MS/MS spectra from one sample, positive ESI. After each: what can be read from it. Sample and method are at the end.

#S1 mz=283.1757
other peaks [≤ 15 %]: [55.055 [C4H7+] 71.050 [C4H7O+] 79.055 [C6H7+] 93.071 [C7H9+] 107.086 [C8H11+] 111.081 [C7H11O+] 115.076 [C6H11O2+] 133.101 137.133 [C10H17+] 146.947 149.133 [C11H17+] 151.149 [C11H19+] 163.149 165.164 167.146 265.254]
main peaks [> 15 %]: [57.071 [C4H9+] 67.055 [C5H7+] 69.071 [C5H9+] 71.086 [C5H11+] 81.071 [C6H9+] 83.050 [C5H7O+] 83.086 [C6H11+] 85.102 [C6H13+] 89.060 [C4H9O2+] 95.086 [C7H11+] 97.065 [C6H9O+] 97.102 [C7H13+] 101.060 [C5H9O2+] 109.102 [C8H13+] 111.117 [C8H15+] 121.102 [C9H13+] 123.117 [C9H15+] 133.086 [C6H13O3+] 135.117 [C10H15+] 247.242]
Interpretation: Likely formula C12H26O7 ([M+H]+, ion C12H27O7+). Confidence 0.76. tR 1152 s.
Possible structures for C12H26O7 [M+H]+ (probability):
- Hexaethylene glycol, OCCOCCOCCOCCOCCOCCO (0.29)
- not listed (0.71)

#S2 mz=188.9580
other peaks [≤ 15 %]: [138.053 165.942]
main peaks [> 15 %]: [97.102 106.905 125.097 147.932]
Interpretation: Reads as inorganic or metal-containing ion. Confidence 0.80. tR 1152 s.

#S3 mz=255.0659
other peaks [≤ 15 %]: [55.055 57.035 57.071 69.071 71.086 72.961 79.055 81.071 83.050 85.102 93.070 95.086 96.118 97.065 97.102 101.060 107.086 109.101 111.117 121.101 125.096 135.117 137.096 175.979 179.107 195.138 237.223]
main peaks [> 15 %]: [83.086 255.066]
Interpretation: Fragments with one fitting formula: 101.060 C5H9O2+, 83.050 C5H7O+, 71.086 C5H11+, 69.071 C5H9+, 57.071 C4H9+, 57.035 C3H5O+, 55.055 C4H7+. No formula scored well. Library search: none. tR 1145 s.

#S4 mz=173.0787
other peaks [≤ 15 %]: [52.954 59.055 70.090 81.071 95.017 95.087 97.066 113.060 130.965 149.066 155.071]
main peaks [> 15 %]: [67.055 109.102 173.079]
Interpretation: Tentative composition C6H14NaO4+. tR 1140 s.

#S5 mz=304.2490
other peaks [≤ 15 %]: [199.170 [C12H23O2+] 301.811]
main peaks [> 15 %]: [69.071 [C5H9+] 111.117 [C8H15+]]
Interpretation: [M+NH4]+ of C16H30O4, probably 2,2,4-Trimethyl-1,3-pentadienol diisobutyrate, CC(C)C(=O)OCC(C)(C)C(OC(=O)C(C)C)C(C)C. Likely class: Carboxylic acids and derivatives. Confidence 0.87. tR 1139 s.
Possible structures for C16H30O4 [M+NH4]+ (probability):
- 2,2,4-Trimethyl-1,3-pentadienol diisobutyrate, CC(C)C(=O)OCC(C)(C)C(OC(=O)C(C)C)C(C)C (0.87)
- (3-butanoyloxy-2,2,4-trimethylpentyl) butanoate, CCCC(=O)OCC(C)(C)C(OC(=O)CCC)C(C)C (0.04)
- not listed (0.09)

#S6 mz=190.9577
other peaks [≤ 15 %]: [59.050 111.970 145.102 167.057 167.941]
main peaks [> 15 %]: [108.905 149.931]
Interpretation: No formula scored well. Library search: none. tR 1152 s.

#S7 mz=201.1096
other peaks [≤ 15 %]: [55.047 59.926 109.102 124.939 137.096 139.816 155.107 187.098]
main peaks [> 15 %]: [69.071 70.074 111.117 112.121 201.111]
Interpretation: No formula scored well. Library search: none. tR 1147 s.

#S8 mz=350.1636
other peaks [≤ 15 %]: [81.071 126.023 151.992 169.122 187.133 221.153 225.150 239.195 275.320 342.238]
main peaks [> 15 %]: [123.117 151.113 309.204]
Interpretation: Fragments with one fitting formula: 151.113 C10H15O+, 123.117 C9H15+, 81.071 C6H9+. No formula scored well. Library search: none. tR 1144 s.

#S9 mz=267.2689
other peaks [≤ 15 %]: [51.924 55.055 [C4H7+] 57.071 [C4H9+] 71.050 [C4H7O+] 71.086 [C5H11+] 85.102 [C6H13+] 98.985 133.055 249.256]
main peaks [> 15 %]: [67.055 [C5H7+] 69.071 [C5H9+] 81.071 [C6H9+] 83.086 [C6H11+] 95.086 [C7H11+] 97.102 [C7H13+] 109.102 [C8H13+] 111.117 [C8H15+] 123.117 [C9H15+]]
Interpretation: A weak lead: FOH 18:2, C18H34O, [M+H]+. Confidence 0.53. tR 1143 s.

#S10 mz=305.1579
other peaks [≤ 15 %]: [199.170]
main peaks [> 15 %]: [69.071 [C5H9+] 111.117 [C8H15+] 112.121 305.158 [C12H26NaO7+ (precursor)]]
Interpretation: [M+Na]+ of C12H26O7, probably Hexaethylene glycol, OCCOCCOCCOCCOCCOCCO. Likely class: Organooxygen compounds. This ion alone may not settle the call. Confidence 0.84. tR 1146 s.

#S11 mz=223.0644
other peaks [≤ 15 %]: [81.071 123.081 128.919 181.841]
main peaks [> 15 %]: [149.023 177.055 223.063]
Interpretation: Reads as calcium adduct ion (CaC10H15O3+). A better scan would help confirm this. Confidence 0.78. tR 1137 s.

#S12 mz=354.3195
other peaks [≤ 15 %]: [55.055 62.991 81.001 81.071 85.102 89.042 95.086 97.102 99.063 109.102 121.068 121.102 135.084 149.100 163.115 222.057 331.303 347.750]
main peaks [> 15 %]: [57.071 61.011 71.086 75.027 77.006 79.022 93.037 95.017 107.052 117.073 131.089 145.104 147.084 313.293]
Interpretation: Fragments with one fitting formula: 109.102 C8H13+, 97.102 C7H13+, 95.086 C7H11+, 85.102 C6H13+, 81.071 C6H9+, 71.086 C5H11+, 57.071 C4H9+. No formula scored well. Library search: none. tR 1153 s.

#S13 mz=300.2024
other peaks [≤ 15 %]: [67.055 [C5H7+] 69.071 [C5H9+] 81.071 [C6H9+] 97.102 [C7H13+] 109.102 [C8H13+] 283.176 [C12H27O7+ (loss of NH3)] 283.264]
main peaks [> 15 %]: [89.060 [C4H9O2+ from *CCOCCO] 95.086 [C7H11+] 133.086 [C6H13O3+ from *CCOCCOCCO] 177.113]
Interpretation: [M+NH4]+ of C12H26O7, probably Hexaethylene glycol, OCCOCCOCCOCCOCCOCCO. Likely class: Organooxygen compounds. Confidence 0.89. tR 1144 s.
Possible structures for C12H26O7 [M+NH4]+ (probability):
- Hexaethylene glycol, OCCOCCOCCOCCOCCOCCO (0.89)
- not listed (0.11)

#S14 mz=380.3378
other peaks [≤ 15 %]: [85.102 [C6H13+] 92.965 227.889 363.304]
main peaks [> 15 %]: [57.071 [C4H9+] 71.086 [C5H11+] 89.060 133.086 195.123 [C8H19O5+]]
Interpretation: Likely 3,6,9,12-Tetraoxatetracosan-1-ol, CCCCCCCCCCCCOCCOCCOCCOCCO or a close isomer (C20H42O5, [M+NH4]+). Likely class: Organooxygen compounds. Confidence 0.80. tR 1152 s.
Possible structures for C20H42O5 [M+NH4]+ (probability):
- 3,6,9,12-Tetraoxatetracosan-1-ol, CCCCCCCCCCCCOCCOCCOCCOCCO (0.80)
- 2-[2-[2-[2-(5-methylundecoxy)ethoxy]ethoxy]ethoxy]ethanol, CCCCCCC(C)CCCCOCCOCCOCCOCCO (0.05)
- not listed (0.15)

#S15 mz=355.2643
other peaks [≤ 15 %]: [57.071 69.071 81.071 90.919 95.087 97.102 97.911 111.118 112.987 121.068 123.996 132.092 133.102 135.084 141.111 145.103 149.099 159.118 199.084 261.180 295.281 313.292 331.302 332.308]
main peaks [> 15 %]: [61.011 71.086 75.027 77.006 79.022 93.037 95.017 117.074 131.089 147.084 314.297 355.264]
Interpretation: The ion is C24H35O2+. A better scan would help confirm this. Much of the strong signal is not assigned to this ion. tR 1143 s.

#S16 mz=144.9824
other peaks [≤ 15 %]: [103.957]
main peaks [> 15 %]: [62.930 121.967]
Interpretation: Reads as inorganic or metal-containing ion. Confidence 0.80. tR 1133 s.

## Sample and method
Source: Mus musculus
MS platform: Q-Exactive
Preparation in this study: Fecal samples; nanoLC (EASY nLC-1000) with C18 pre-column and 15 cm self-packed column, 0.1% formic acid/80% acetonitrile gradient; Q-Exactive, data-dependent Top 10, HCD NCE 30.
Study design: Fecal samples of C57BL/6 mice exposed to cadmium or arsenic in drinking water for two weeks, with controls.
Method: nanoLC Q-Exactive positive DDA
Strain: C57BL/6
Time: 2 weeks exposure
Material: feces
Medium: drinking water
Project: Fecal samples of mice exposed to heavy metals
